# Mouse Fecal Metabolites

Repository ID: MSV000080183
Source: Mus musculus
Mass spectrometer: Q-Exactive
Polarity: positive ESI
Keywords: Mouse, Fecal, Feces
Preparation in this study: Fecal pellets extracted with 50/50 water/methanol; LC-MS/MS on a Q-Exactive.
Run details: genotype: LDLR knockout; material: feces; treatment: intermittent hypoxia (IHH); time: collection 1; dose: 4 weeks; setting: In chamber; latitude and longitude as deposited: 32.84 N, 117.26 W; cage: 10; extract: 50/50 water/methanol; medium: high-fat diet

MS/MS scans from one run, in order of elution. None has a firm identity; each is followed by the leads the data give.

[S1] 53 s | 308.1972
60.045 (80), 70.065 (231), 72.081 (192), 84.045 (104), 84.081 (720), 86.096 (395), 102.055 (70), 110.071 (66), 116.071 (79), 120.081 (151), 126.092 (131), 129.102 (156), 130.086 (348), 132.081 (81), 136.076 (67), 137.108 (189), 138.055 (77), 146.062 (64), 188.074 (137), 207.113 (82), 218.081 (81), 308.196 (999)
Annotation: Likely formula C16H25N3O3 ([M+H]+, ion C16H26N3O3+). This scan alone may not settle the call.
Assigned peaks: m/z 308.196 precursor; m/z 207.113 C11H15N2O2+ (C5H11NO lost); m/z 138.055 C7H8NO2+ (C9H18N2O lost); m/z 137.108 C8H13N2+ (C8H13NO3 lost); m/z 136.076 C8H10NO+ (C8H16N2O2 lost); m/z 132.081 C9H10N+ (C7H16N2O3 lost); m/z 130.086 C6H12NO2+ (C10H14N2O lost); m/z 129.102 C6H13N2O+ (C10H13NO2 lost); m/z 126.092 C7H12NO+ (C9H14N2O2 lost); m/z 120.081 C8H10N+ (C8H16N2O3 lost); m/z 116.071 C5H10NO2+ (C11H16N2O lost); m/z 110.071 C5H8N3+ (C11H18O3 lost); m/z 102.055 C4H8NO2+; m/z 86.096 C5H12N+; m/z 84.081 C5H10N+; m/z 84.045 C4H6NO+; m/z 72.081 C4H10N+; m/z 70.065 C4H8N+; m/z 60.045 C2H6NO+

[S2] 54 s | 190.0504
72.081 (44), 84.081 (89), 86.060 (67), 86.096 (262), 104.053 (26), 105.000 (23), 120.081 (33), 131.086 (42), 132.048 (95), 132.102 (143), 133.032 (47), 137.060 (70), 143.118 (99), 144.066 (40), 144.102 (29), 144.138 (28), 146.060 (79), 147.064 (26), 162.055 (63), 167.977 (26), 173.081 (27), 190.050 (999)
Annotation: Tentative composition C10H8NO3+. This ion alone may not settle the call.

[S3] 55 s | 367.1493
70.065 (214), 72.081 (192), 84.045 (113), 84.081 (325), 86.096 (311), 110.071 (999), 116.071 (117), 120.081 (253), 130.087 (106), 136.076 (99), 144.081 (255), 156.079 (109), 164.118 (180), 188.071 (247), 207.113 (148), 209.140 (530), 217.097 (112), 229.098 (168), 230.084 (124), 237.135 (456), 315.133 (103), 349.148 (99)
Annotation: Likely formula C17H22N2O7 ([M+H]+, ion C17H23N2O7+). This scan alone may not settle the call.
Assigned peaks: m/z 229.098 C13H13N2O2+ (C4H10O5 lost); m/z 217.097 C12H13N2O2+ (C5H10O5 lost); m/z 207.113 C11H15N2O2+ (C6H8O5 lost); m/z 188.071 C11H10NO2+ (C6H13NO5 lost); m/z 144.081 C10H10N+; m/z 136.076 C8H10NO+; m/z 130.087 C6H12NO2+; m/z 120.081 C8H10N+; m/z 116.071 C5H10NO2+; m/z 86.096 C5H12N+; m/z 84.081 C5H10N+; m/z 84.045 C4H6NO+; m/z 72.081 C4H10N+; m/z 70.065 C4H8N+

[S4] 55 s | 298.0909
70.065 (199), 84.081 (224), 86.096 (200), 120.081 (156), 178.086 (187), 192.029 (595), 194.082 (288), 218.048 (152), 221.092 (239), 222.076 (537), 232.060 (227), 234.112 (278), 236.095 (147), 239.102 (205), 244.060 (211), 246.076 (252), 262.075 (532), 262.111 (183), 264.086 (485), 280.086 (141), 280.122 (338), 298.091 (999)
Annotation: Tentative composition C13H16NO7+.
Assigned peaks: m/z 298.091 precursor; m/z 244.060 C13H10NO4+ (3 H2O lost); m/z 232.060 C12H10NO4+ (CH6O3 lost); m/z 222.076 C11H12NO4+ (C2H4O3 lost); m/z 194.082 C10H12NO3+ (C3H4O4 lost); m/z 192.029 C9H6NO4+ (C4H10O3 lost); m/z 178.086 C10H12NO2+ (C3H4O5 lost); m/z 120.081 C8H10N+ (C5H6O7 lost); m/z 86.096 C5H12N+; m/z 84.081 C5H10N+; m/z 70.065 C4H8N+

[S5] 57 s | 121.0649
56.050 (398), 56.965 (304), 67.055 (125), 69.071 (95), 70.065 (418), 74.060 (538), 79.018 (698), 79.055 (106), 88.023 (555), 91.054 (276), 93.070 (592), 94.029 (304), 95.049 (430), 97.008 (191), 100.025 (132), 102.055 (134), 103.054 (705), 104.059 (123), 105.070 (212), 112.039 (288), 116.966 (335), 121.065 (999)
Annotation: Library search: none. No confident formula. Losses from the precursor: H2O to 103.054, CO to 93.070, CH2O to 91.054, C3H6 to 79.018. By mass alone: 105.070 C8H9+, 103.054 C8H7+, 93.070 C7H9+, 91.054 C7H7+, 79.055 C6H7+, 79.018 C5H3O+, 69.071 C5H9+, 67.055 C5H7+. Possible markers: 91.054 (benzyl or tropylium).

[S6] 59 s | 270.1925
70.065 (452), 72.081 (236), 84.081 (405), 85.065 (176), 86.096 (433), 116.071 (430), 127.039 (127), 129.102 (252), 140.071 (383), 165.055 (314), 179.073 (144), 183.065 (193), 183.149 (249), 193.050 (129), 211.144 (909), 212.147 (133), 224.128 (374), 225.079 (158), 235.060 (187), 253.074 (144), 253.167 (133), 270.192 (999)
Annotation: Likely formula C12H23N5O2 ([M+H]+, ion C12H24N5O2+). This scan alone may not settle the call.
Assigned peaks: m/z 270.192 precursor; m/z 253.167 C12H21N4O2+ (NH3 lost); m/z 211.144 C11H19N2O2+ (CH5N3 lost); m/z 183.149 C10H19N2O+ (C2H5N3O lost); m/z 140.071 C7H10NO2+ (C5H14N4 lost); m/z 129.102 C6H13N2O+ (C6H11N3O lost); m/z 116.071 C5H10NO2+ (C7H14N4 lost); m/z 86.096 C5H12N+ (C7H12N4O2 lost); m/z 85.065 C5H9O+ (C7H15N5O lost); m/z 84.081 C5H10N+ (C7H14N4O2 lost); m/z 72.081 C4H10N+ (C8H14N4O2 lost); m/z 70.065 C4H8N+
Chance of each structure for C12H23N5O2 [M+H]+: cyclo(L-Leu-Arg), CC(C)CC1NC(=O)C(CCCNC(=N)N)NC1=O: 33%; CCC(C)C1NC(=O)C(CCCNC(=N)N)NC1=O (in silico): 7%; not listed: 60%

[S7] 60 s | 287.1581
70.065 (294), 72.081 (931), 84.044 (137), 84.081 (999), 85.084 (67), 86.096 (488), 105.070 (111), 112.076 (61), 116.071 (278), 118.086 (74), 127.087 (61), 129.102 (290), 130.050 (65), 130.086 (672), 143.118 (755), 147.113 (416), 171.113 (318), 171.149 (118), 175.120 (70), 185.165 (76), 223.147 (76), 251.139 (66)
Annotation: Likely formula C13H22N2O5 ([M+H]+, ion C13H23N2O5+).
Assigned peaks: m/z 251.139 C13H19N2O3+ (2 H2O lost); m/z 185.165 C10H21N2O+ (C3H2O4 lost); m/z 171.149 C9H19N2O+ (C4H4O4 lost); m/z 171.113 C8H15N2O2+ (C5H8O3 lost); m/z 147.113 C6H15N2O2+ (C7H8O3 lost); m/z 143.118 C7H15N2O+ (C6H8O4 lost); m/z 130.086 C6H12NO2+ (C7H11NO3 lost); m/z 130.050 C5H8NO3+ (C8H15NO2 lost); m/z 129.102 C6H13N2O+ (C7H10O4 lost); m/z 127.087 C6H11N2O+ (C7H12O4 lost); m/z 118.086 C5H12NO2+ (C8H11NO3 lost); m/z 116.071 C5H10NO2+ (C8H13NO3 lost); m/z 112.076 C6H10NO+ (C7H13NO4 lost); m/z 105.070 C8H9+ (C5H14N2O5 lost); m/z 86.096 C5H12N+; m/z 84.081 C5H10N+; m/z 84.044 C4H6NO+; m/z 72.081 C4H10N+; m/z 70.065 C4H8N+

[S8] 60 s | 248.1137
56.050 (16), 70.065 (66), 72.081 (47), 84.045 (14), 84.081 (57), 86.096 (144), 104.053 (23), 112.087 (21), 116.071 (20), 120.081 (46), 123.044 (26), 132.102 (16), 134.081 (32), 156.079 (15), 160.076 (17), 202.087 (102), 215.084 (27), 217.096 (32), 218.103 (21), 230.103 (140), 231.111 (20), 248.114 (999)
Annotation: Tentative composition C11H14N5O2+. This scan alone may not settle the call.
Assigned peaks: m/z 248.114 precursor; m/z 230.103 C11H12N5O+ (H2O lost); m/z 218.103 C10H12N5O+ (CH2O lost); m/z 123.044 C7H7O2+ (C4H7N5 lost); m/z 120.081 C8H10N+ (C3H4N4O2 lost); m/z 116.071 C5H10NO2+ (C6H4N4 lost); m/z 112.087 C5H10N3+ (C6H4N2O2 lost); m/z 84.081 C5H10N+ (C6H4N4O2 lost); m/z 84.045 C4H6NO+ (C7H8N4O lost); m/z 72.081 C4H10N+ (C7H4N4O2 lost); m/z 70.065 C4H8N+ (C7H6N4O2 lost); m/z 56.050 C3H6N+ (C8H8N4O2 lost)

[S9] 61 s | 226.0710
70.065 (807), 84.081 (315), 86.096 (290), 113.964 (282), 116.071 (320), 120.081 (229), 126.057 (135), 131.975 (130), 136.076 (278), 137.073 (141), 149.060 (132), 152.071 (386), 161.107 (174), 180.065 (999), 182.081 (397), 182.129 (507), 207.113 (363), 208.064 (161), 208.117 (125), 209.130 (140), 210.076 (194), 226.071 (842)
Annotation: Likely formula C10H11NO5 ([M+H]+, ion C10H12NO5+).

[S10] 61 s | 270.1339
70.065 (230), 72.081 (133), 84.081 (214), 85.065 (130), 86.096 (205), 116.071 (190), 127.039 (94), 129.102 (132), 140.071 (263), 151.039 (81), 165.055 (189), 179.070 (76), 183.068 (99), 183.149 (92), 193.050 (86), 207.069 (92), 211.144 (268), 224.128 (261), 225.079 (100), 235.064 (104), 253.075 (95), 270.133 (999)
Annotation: Likely formula C13H19NO5 ([M+H]+, ion C13H20NO5+). This scan alone may not settle the call.
Assigned peaks: m/z 270.133 precursor; m/z 224.128 C12H18NO3+ (CH2O2 lost); m/z 193.050 C10H9O4+ (C3H11NO lost); m/z 179.070 C10H11O3+ (C3H9NO2 lost); m/z 165.055 C9H9O3+ (C4H11NO2 lost); m/z 151.039 C8H7O3+ (C5H13NO2 lost); m/z 140.071 C7H10NO2+ (C6H10O3 lost); m/z 127.039 C6H7O3+ (C7H13NO2 lost); m/z 116.071 C5H10NO2+ (C8H10O3 lost); m/z 86.096 C5H12N+ (C8H8O5 lost); m/z 85.065 C5H9O+ (C8H11NO4 lost); m/z 84.081 C5H10N+ (C8H10O5 lost); m/z 72.081 C4H10N+ (C9H10O5 lost); m/z 70.065 C4H8N+

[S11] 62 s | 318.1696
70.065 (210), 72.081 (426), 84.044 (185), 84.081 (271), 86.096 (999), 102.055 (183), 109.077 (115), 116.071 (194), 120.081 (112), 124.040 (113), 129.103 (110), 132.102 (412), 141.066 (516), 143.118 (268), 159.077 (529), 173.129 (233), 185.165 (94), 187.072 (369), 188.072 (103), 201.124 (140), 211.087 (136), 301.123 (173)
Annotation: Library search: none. No confident formula. By mass alone: 120.081 C8H10N+, 116.071 C5H10NO2+, 109.077 C6H9N2+, 102.055 C4H8NO2+, 86.096 C5H12N+, 84.081 C5H10N+, 84.044 C4H6NO+, 72.081 C4H10N+, 70.065 C4H8N+. Possible markers: 86.096 (leucine or isoleucine immonium), 84.081 (lysine or pipecolate immonium), 84.044 (glutamate or glutamine fragment).

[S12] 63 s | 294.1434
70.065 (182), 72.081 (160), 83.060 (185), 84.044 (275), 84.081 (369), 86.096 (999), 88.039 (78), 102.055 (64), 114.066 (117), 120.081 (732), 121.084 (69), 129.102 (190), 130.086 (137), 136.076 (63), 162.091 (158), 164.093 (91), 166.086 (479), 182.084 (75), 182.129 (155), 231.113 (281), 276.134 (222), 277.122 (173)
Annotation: Tentatively Gln-Phe, NC(=O)CCC(N)C(=O)NC(Cc1ccccc1)C(=O)O or a related isomer (C14H19N3O4, [M+H]+).
Assigned peaks: m/z 276.134 C14H18N3O3+ (H2O lost); m/z 231.113 C13H15N2O2+ (CH5NO2 lost); m/z 182.129 C9H16N3O+ (C5H4O3 lost); m/z 166.086 C9H12NO2+ (C5H8N2O2 lost); m/z 162.091 C10H12NO+ (C4H8N2O3 lost); m/z 136.076 C8H10NO+ (C6H10N2O3 lost); m/z 130.086 C6H12NO2+ (C8H8N2O2 lost); m/z 129.102 C6H13N2O+ (C8H7NO3 lost); m/z 120.081 C8H10N+ (C6H10N2O4 lost); m/z 114.066 C4H8N3O+ (C10H12O3 lost); m/z 102.055 C4H8NO2+ (C10H12N2O2 lost); m/z 88.039 C3H6NO2+; m/z 86.096 C5H12N+; m/z 84.081 C5H10N+; m/z 84.044 C4H6NO+; m/z 83.060 C4H7N2+; m/z 72.081 C4H10N+; m/z 70.065 C4H8N+
Chance of each structure for C14H19N3O4 [M+H]+: Gln-Phe, NC(=O)CCC(N)C(=O)NC(Cc1ccccc1)C(=O)O: 42%; Phe-Gln, NC(=O)CCC(NC(=O)C(N)Cc1ccccc1)C(=O)O: 3%; not listed: 55%

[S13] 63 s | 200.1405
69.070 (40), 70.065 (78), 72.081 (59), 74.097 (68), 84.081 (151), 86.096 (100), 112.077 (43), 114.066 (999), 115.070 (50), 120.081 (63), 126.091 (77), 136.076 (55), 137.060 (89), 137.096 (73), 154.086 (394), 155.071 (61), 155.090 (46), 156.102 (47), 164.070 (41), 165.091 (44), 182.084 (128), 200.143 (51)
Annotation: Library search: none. No confident formula. By mass alone: 120.081 C8H10N+, 86.096 C5H12N+, 84.081 C5H10N+, 74.097 C4H12N+, 72.081 C4H10N+, 70.065 C4H8N+. Possible markers: 84.081 (lysine or pipecolate immonium).

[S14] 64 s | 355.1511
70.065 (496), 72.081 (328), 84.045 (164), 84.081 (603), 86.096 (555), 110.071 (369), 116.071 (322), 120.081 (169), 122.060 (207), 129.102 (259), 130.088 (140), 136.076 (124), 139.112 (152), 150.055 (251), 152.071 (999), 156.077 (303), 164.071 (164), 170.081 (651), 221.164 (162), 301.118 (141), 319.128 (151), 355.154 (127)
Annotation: Likely formula C16H22N2O7 ([M+H]+, ion C16H23N2O7+).
Assigned peaks: m/z 355.154 precursor; m/z 319.128 C16H19N2O5+ (2 H2O lost); m/z 301.118 C16H17N2O4+ (3 H2O lost); m/z 221.164 C13H21N2O+ (C3H2O6 lost); m/z 170.081 C8H12NO3+ (C8H11NO4 lost); m/z 164.071 C9H10NO2+ (C7H13NO5 lost); m/z 152.071 C8H10NO2+; m/z 150.055 C8H8NO2+; m/z 139.112 C9H15O+; m/z 136.076 C8H10NO+; m/z 129.102 C6H13N2O+; m/z 122.060 C7H8NO+; m/z 120.081 C8H10N+; m/z 116.071 C5H10NO2+; m/z 86.096 C5H12N+; m/z 84.081 C5H10N+; m/z 84.045 C4H6NO+; m/z 72.081 C4H10N+; m/z 70.065 C4H8N+

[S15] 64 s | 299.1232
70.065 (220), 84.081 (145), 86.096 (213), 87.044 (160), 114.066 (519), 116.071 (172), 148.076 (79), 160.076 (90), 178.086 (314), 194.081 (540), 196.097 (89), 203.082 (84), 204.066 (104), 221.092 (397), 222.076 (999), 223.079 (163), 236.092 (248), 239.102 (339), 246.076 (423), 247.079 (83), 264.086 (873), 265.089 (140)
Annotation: Tentative composition C13H19N2O6+.
Assigned peaks: m/z 264.086 C13H14NO5+ (H2O + NH3 lost); m/z 246.076 C13H12NO4+ (2 H2O + NH3 lost); m/z 239.102 C11H15N2O4+ (C2H4O2 lost); m/z 236.092 C12H14NO4+ (CH5NO2 lost); m/z 222.076 C11H12NO4+ (C2H7NO2 lost); m/z 221.092 C11H13N2O3+ (C2H6O3 lost); m/z 204.066 C11H10NO3+ (C2H9NO3 lost); m/z 203.082 C11H11N2O2+ (C2H8O4 lost); m/z 196.097 C10H14NO3+ (C3H5NO3 lost); m/z 194.081 C10H12NO3+ (C3H7NO3 lost); m/z 178.086 C10H12NO2+ (C3H7NO4 lost); m/z 160.076 C10H10NO+ (C3H9NO5 lost); m/z 148.076 C9H10NO+ (C4H9NO5 lost); m/z 87.044 C4H7O2+; m/z 86.096 C5H12N+; m/z 84.081 C5H10N+; m/z 70.065 C4H8N+
Chance of each structure for C13H15NO6 [M+NH4]+: O=C(O)CCc1cc(O)c2n(c1=O)C(C(=O)O)CCC2: 16%; not listed: 84%

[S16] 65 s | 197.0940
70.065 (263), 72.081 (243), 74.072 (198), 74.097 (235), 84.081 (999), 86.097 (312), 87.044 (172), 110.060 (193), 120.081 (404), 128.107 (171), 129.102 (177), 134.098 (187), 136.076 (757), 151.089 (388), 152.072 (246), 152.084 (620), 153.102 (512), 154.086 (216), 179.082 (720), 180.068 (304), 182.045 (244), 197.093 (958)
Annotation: Likely formula C9H12N2O3 ([M+H]+, ion C9H13N2O3+).
Assigned peaks: m/z 197.093 precursor; m/z 179.082 C9H11N2O2+ (H2O lost); m/z 154.086 C8H12NO2+ (HNCO lost); m/z 153.102 C8H13N2O+ (CO2 lost); m/z 152.072 C8H10NO2+ (CH3NO lost); m/z 136.076 C8H10NO+ (CH3NO2 lost); m/z 120.081 C8H10N+ (CH3NO3 lost); m/z 110.060 C6H8NO+ (C3H5NO2 lost); m/z 87.044 C4H7O2+ (C5H6N2O lost); m/z 84.081 C5H10N+ (C4H3NO3 lost); m/z 72.081 C4H10N+ (C5H3NO3 lost); m/z 70.065 C4H8N+ (C5H5NO3 lost)

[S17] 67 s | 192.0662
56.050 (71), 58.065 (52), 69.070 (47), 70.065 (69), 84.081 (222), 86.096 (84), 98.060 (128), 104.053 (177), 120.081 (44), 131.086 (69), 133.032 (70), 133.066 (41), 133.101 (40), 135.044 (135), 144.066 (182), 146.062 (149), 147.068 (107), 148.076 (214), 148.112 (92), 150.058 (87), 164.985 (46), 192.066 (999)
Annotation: Tentative composition C10H10NO3+. This scan alone may not settle the call.

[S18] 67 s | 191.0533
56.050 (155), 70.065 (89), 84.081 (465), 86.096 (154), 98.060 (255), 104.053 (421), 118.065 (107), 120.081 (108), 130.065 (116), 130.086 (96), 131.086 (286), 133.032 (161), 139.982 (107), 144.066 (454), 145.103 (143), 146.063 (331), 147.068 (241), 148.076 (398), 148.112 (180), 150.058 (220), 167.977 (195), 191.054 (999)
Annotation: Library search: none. No confident formula. By mass alone: 131.086 C10H11+, 130.065 C9H8N+, 70.065 C4H8N+, 56.050 C3H6N+. Possible markers: 130.065 (indole methylene), 70.065 (proline immonium).

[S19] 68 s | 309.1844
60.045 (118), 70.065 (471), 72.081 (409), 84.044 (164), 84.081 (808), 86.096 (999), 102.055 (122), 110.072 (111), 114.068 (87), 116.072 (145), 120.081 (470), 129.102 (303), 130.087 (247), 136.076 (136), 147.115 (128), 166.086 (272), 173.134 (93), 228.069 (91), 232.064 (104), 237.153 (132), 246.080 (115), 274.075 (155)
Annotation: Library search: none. Tentative formulas, best first: C13H29N2O4S+, score 0.17. By mass alone: 120.081 C8H10N+, 102.055 C4H8NO2+, 86.096 C5H12N+, 84.081 C5H10N+, 84.044 C4H6NO+, 72.081 C4H10N+, 70.065 C4H8N+, 60.045 C2H6NO+. Possible markers: 120.081 (phenylalanine immonium), 86.096 (leucine or isoleucine immonium), 84.081 (lysine or pipecolate immonium).

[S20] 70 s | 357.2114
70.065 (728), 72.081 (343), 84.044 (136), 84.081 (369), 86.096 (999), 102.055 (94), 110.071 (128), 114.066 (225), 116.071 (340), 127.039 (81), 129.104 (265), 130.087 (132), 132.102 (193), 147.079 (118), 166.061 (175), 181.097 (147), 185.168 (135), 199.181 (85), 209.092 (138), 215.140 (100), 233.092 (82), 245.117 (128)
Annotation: Tentatively Gln-Leu-Pro, CC(C)CC(NC(=O)C(N)CCC(N)=O)C(=O)N1CCCC1C(=O)O or a related isomer (C16H28N4O5, [M+H]+).
Assigned peaks: m/z 215.140 C10H19N2O3+ (C6H10N2O2 lost); m/z 209.092 C10H13N2O3+ (C6H16N2O2 lost); m/z 199.181 C11H23N2O+ (C5H6N2O4 lost); m/z 181.097 C9H13N2O2+ (C7H16N2O3 lost); m/z 166.061 C7H8N3O2+ (C9H21NO3 lost); m/z 132.102 C6H14NO2+; m/z 130.087 C6H12NO2+; m/z 127.039 C6H7O3+; m/z 116.071 C5H10NO2+; m/z 114.066 C4H8N3O+; m/z 110.071 C5H8N3+; m/z 102.055 C4H8NO2+; m/z 86.096 C5H12N+; m/z 84.081 C5H10N+; m/z 84.044 C4H6NO+; m/z 72.081 C4H10N+; m/z 70.065 C4H8N+

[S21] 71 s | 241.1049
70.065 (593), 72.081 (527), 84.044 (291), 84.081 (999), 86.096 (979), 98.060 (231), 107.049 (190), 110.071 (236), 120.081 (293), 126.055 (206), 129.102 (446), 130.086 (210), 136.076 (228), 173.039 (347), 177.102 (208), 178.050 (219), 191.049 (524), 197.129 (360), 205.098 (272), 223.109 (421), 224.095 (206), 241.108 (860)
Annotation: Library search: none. No confident formula. By mass alone: 120.081 C8H10N+, 86.096 C5H12N+, 84.081 C5H10N+, 84.044 C4H6NO+, 72.081 C4H10N+, 70.065 C4H8N+. Possible markers: 120.081 (phenylalanine immonium), 86.096 (leucine or isoleucine immonium), 84.081 (lysine or pipecolate immonium).

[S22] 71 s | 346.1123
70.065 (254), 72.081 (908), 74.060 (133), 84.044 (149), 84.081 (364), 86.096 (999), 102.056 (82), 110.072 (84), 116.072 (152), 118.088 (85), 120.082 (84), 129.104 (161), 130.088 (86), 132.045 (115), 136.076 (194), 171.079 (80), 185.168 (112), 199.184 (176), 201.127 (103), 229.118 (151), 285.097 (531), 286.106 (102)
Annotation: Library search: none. Tentative formulas, best first: C14H20NO9+, score 0.49. By mass alone: 118.088 C5H12NO2+, 116.072 C5H10NO2+, 102.056 C4H8NO2+, 86.096 C5H12N+, 84.081 C5H10N+, 84.044 C4H6NO+, 74.060 C3H8NO+, 72.081 C4H10N+, 70.065 C4H8N+. Possible markers: 86.096 (leucine or isoleucine immonium), 84.081 (lysine or pipecolate immonium), 70.065 (proline immonium).
